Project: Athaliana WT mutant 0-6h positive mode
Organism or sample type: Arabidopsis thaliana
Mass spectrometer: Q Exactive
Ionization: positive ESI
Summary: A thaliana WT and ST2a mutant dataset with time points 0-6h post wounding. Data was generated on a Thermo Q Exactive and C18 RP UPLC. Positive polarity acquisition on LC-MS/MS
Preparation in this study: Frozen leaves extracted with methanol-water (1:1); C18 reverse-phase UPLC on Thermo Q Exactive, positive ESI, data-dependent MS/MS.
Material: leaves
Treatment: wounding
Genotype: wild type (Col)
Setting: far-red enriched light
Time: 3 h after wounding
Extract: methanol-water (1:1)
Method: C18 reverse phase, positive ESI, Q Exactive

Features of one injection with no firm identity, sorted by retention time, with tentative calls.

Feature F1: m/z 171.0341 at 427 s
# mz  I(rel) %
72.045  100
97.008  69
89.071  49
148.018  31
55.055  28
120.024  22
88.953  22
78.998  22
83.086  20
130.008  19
Low-mass fragments fit 55.055 C4H7+.

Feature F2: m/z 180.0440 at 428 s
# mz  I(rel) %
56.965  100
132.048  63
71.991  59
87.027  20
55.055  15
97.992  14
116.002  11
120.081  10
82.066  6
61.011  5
Probably not a sample metabolite as such: calcium adduct ion, CaC6H10N3O+. This scan alone may not settle the call.

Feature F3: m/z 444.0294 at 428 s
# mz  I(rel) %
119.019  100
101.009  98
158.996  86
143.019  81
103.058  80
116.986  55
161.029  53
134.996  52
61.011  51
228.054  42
Unknown.

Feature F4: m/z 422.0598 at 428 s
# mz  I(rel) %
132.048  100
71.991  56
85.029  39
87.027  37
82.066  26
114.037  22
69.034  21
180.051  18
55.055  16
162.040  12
Likely 4-Methylthiobutyl glucosinolate, CSCCCCC(=NOS(=O)(=O)O)SC1OC(CO)C(O)C(O)C1O or a close isomer (C12H23NO9S3, [M+H]+).
Peaks:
55.055 = C4H7+
69.034 = C4H5O+
71.991 = C2H2NS+
82.066 = C5H8N+
85.029 = C4H5O2+
87.027 = C4H7S+
114.037 = C5H8NS+
132.048 = C5H10NOS+
Candidates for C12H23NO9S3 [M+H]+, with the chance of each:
4-Methylthiobutyl glucosinolate, CSCCCCC(=NOS(=O)(=O)O)SC1OC(CO)C(O)C(O)C1O: 0.36
not listed: 0.64

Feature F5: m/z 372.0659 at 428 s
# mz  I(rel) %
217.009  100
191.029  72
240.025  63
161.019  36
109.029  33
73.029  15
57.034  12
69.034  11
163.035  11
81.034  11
Mass differences fit C5H8O4 to 240.025. Low-mass fragments fit 109.029 C6H5O2+, 81.034 C5H5O+, 73.029 C3H5O2+, 69.034 C4H5O+, 57.034 C3H5O+. Tentative formulas, best first: C15H19NO6PS+ 0.25.

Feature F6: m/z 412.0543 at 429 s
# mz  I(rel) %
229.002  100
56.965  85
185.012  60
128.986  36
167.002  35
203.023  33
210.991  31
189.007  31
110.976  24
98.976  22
Probably not a sample metabolite as such: calcium adduct ion, CaC15H18NO10+.

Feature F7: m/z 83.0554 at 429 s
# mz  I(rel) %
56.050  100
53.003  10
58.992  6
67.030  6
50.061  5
Unknown.

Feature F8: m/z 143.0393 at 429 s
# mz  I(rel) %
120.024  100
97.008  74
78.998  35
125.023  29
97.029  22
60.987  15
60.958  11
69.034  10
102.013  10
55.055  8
Low-mass fragments fit 69.034 C4H5O+, 55.055 C4H7+.

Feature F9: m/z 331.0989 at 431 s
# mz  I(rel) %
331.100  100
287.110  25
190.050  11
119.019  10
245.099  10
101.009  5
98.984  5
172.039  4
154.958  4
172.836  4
Best ion formula, uncertain: C12H20NaO9+. Another ion of the same compound would help confirm this.

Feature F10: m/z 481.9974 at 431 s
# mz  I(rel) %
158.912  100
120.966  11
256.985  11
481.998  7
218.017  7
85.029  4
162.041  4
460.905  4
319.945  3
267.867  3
Reads as inorganic or metal-containing ion.

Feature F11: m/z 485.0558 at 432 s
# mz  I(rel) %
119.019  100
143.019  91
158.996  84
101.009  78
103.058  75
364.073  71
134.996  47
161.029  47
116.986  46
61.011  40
Unassigned.

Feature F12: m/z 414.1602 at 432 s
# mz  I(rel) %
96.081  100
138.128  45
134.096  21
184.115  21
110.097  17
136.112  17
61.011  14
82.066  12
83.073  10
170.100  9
Likely formula C16H31NO7S2 ([M+H]+, ion C16H32NO7S2+).
Peaks:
61.011 = C2H5S+
82.066 = C5H8N+
96.081 = C6H10N+
110.097 = C7H12N+
134.096 = C9H12N+
136.112 = C9H14N+
138.128 = C9H16N+
170.100 = C9H16NS+
184.115 = C10H18NS+
Candidates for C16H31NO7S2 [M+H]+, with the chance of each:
CS(=O)CCCCCCCCC(=NO)SC1OC(CO)C(O)C(O)C1O: 0.15
not listed: 0.85

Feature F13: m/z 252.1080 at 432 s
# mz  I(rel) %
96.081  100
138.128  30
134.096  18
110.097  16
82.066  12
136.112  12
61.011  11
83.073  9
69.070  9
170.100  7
Best ion formula, uncertain: C10H22NO2S2+. Another ion of the same compound would help confirm this.
Peaks:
61.011 = C2H5S+
69.070 = C5H9+
82.066 = C5H8N+
96.081 = C6H10N+
110.097 = C7H12N+
134.096 = C9H12N+
136.112 = C9H14N+
138.128 = C9H16N+
170.100 = C9H16NS+

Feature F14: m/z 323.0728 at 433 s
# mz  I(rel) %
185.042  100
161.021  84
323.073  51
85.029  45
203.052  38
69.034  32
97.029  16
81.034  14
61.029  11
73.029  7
Tentatively Benzoic acid + 1O, O-Hex, O=C(O)c1ccccc1OC1OC(CO)C(O)C(O)C1O or a related isomer (C13H16O8, [M+Na]+).
Peaks:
61.029 = C2H5O2+
69.034 = C4H5O+
73.029 = C3H5O2+
81.034 = C5H5O+
85.029 = C4H5O2+
97.029 = C5H5O2+
161.021 = C7H6NaO3+
185.042 = C6H10NaO5+
203.052 = C6H12NaO6+
323.073 = C13H16NaO8+ (precursor)
Candidates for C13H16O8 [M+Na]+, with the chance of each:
Benzoic acid + 1O, O-Hex, O=C(O)c1ccccc1OC1OC(CO)C(O)C(O)C1O: 0.07
glucosyl salicylate, O=C(OC1OC(CO)C(O)C(O)C1O)c1ccccc1O: 0.06
not listed: 0.87

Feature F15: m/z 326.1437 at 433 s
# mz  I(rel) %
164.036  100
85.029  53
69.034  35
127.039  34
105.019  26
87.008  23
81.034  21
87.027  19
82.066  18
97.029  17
Likely formula C12H20O9 ([M+NH4]+, ion C12H24NO9+).
Peaks:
69.034 = C4H5O+
81.034 = C5H5O+
85.029 = C4H5O2+
87.008 = C3H3O3+
97.029 = C5H5O2+
105.019 = C3H5O4+
127.039 = C6H7O3+
Candidates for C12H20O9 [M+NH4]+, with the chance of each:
CC(C)OC1OC(COC(=O)CC(=O)O)C(O)C(O)C1O (in silico): 0.11
CCCOC1OC(COC(=O)CC(=O)O)C(O)C(O)C1O (in silico): 0.05
not listed: 0.84

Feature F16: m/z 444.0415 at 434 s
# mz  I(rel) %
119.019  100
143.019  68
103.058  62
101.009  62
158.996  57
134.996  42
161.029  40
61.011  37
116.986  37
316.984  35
Best ion formula, uncertain: C12H23NNaO9S3+.
Peaks:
61.011 = C2H5S+
103.058 = C5H11S+
143.019 = C2H7O7+
158.996 = C2H7O6S+

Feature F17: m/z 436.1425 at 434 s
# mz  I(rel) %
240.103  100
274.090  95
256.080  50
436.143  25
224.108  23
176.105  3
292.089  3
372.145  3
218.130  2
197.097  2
Likely formula C16H31NO7S2 ([M+Na]+, ion C16H31NNaO7S2+). Another ion of the same compound would help confirm this.
Peaks:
224.108 = C15H14NO+
240.103 = C10H19NNaO2S+
256.080 = C9H15NNaO6+
274.090 = C9H17NNaO7+
436.143 = C16H31NNaO7S2+ (precursor)

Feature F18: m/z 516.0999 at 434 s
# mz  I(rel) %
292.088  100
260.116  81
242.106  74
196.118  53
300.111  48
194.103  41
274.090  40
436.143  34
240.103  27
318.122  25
Ion formula C16H31NNaO10S3+; adduct and structure open. Another ion of the same compound would help confirm this.
Peaks:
194.103 = C7H16NO5+
196.118 = C7H18NO5+
242.106 = C8H20NO5S+
300.111 = C10H22NO7S+
318.122 = C10H24NO8S+
436.143 = C16H31NNaO7S2+

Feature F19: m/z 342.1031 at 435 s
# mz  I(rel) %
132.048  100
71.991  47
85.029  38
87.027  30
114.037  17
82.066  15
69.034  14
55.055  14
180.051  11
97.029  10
[M+H]+ of C12H23NO6S2; best candidate, uncertain: 4-(methylthio)butyldesulfoglucosinolate, CSCCCCC(=NO)SC1OC(CO)C(O)C(O)C1O.
Peaks:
55.055 = C4H7+
69.034 = C4H5O+
71.991 = C2H2NS+
82.066 = C5H8N+
85.029 = C4H5O2+
87.027 = C4H7S+
97.029 = C5H5O2+
114.037 = C5H8NS+
132.048 = C5H10NOS+
Candidates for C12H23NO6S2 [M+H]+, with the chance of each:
4-(methylthio)butyldesulfoglucosinolate, CSCCCCC(=NO)SC1OC(CO)C(O)C(O)C1O: 0.65
not listed: 0.35

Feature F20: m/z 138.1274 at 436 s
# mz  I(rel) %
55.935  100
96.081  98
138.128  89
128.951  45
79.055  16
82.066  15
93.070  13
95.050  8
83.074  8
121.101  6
Ion formula C9H16N+; adduct and structure open. May be an in-source fragment.

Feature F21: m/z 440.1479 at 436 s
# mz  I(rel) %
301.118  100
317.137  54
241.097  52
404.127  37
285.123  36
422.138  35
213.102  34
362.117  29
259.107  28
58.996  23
Likely formula C19H25N3O7S ([M+H]+, ion C19H26N3O7S+).
Peaks:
58.996 = C2H3S+
213.102 = C13H13N2O+
241.097 = C14H13N2O2+
301.118 = C16H17N2O4+
317.137 = C16H19N3O4+•
362.117 = C14H22N2O7S+•
404.127 = C19H22N3O5S+

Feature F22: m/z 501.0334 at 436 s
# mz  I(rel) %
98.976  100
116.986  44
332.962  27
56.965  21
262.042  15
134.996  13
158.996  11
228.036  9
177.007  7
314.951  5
Probably not a sample metabolite as such: calcium adduct ion, CaC16H18N4O10Cl+.

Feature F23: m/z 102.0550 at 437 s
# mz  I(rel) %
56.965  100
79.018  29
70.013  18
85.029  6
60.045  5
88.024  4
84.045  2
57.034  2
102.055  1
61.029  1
Best ion formula, uncertain: C4H8NO2+. Much of the strong signal is not assigned to this ion.

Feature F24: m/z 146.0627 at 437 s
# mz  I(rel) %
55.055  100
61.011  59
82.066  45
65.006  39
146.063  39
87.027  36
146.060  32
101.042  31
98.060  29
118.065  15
Likely formula C6H11NOS ([M+H]+, ion C6H12NOS+).
Peaks:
55.055 = C4H7+
61.011 = C2H5S+
65.006 = CH5OS+
82.066 = C5H8N+
87.027 = C4H7S+
98.060 = C5H8NO+
101.042 = C5H9S+
146.063 = C6H12NOS+ (precursor)

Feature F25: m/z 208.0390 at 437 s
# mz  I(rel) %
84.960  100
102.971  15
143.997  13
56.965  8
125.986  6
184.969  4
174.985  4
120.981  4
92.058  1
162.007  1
Reads as inorganic or metal-containing ion.

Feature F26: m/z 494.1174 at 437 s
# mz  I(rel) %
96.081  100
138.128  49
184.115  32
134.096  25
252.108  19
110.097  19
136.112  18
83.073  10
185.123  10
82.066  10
Likely (Methylsulfinyl)octyl glucosinolate, C[S+]([O-])CCCCCCCCC(=NOS(=O)(=O)O)SC1OC(CO)C(O)C(O)C1O or a close isomer (C16H31NO10S3, [M+H]+). Likely class: Organooxygen compounds.
Peaks:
82.066 = C5H8N+
96.081 = C6H10N+
110.097 = C7H12N+
134.096 = C9H12N+
136.112 = C9H14N+
138.128 = C9H16N+
184.115 = C10H18NS+
252.108 = C9H18NO7+
Candidates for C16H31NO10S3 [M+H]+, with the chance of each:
(Methylsulfinyl)octyl glucosinolate, C[S+]([O-])CCCCCCCCC(=NOS(=O)(=O)O)SC1OC(CO)C(O)C(O)C1O: 0.40
not listed: 0.60

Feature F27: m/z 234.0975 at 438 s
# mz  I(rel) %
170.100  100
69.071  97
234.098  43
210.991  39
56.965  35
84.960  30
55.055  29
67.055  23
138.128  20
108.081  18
Likely 1-isothiocyanato-8-methanesulfinyloctane, C[S+]([O-])CCCCCCCCN=C=S or a close isomer (C10H19NOS2, [M+H]+).
Peaks:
55.055 = C4H7+
67.055 = C5H7+
69.071 = C5H9+
108.081 = C7H10N+
138.128 = C9H16N+
170.100 = C9H16NS+
234.098 = C10H20NOS2+ (precursor)
Candidates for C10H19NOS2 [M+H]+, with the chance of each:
1-isothiocyanato-8-methanesulfinyloctane, C[S+]([O-])CCCCCCCCN=C=S: 0.32
not listed: 0.68

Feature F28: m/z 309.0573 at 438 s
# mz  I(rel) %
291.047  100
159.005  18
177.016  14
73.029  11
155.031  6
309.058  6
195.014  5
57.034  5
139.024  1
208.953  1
Ion formula C12H14NaO8+; adduct and structure open.

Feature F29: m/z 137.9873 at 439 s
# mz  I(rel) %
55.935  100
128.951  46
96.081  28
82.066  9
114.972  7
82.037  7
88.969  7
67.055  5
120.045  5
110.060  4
Probably not a sample metabolite as such: iron adduct ion, FeC4H6N2+.

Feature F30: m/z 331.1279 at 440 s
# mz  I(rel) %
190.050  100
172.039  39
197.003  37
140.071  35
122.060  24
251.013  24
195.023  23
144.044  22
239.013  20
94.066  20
Likely formula C17H18N2O5 ([M+H]+, ion C17H19N2O5+).
Peaks:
94.066 = C6H8N+
122.060 = C7H8NO+
140.071 = C7H10NO2+
144.044 = C9H6NO+
172.039 = C10H6NO2+
190.050 = C10H8NO3+
Candidates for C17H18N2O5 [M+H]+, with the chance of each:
CCOC(=O)C1=C(N)Oc2ccccc2C1C(C#N)C(=O)OCC: 0.43
O=C(COC(=O)c1cc(=O)[nH]c2ccccc12)NCC1CCCO1: 0.04
not listed: 0.53

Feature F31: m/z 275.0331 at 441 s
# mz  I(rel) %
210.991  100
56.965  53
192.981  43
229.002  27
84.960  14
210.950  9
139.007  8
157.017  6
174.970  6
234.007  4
Probably not a sample metabolite as such: calcium adduct ion, CaC11H11N2O4+.

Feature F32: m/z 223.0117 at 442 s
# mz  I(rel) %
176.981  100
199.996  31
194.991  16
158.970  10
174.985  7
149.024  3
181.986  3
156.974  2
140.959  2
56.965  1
Reads as metal adduct ion.

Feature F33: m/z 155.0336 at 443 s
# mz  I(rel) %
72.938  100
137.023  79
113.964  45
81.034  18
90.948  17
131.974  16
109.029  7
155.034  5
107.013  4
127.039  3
Ion formula C7H7O4+; adduct and structure open. Much of the strong signal is not assigned to this ion.

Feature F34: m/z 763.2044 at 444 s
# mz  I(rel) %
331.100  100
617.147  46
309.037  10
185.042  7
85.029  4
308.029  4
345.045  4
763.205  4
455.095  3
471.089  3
Ion formula C33H40NaO19+; adduct and structure open.
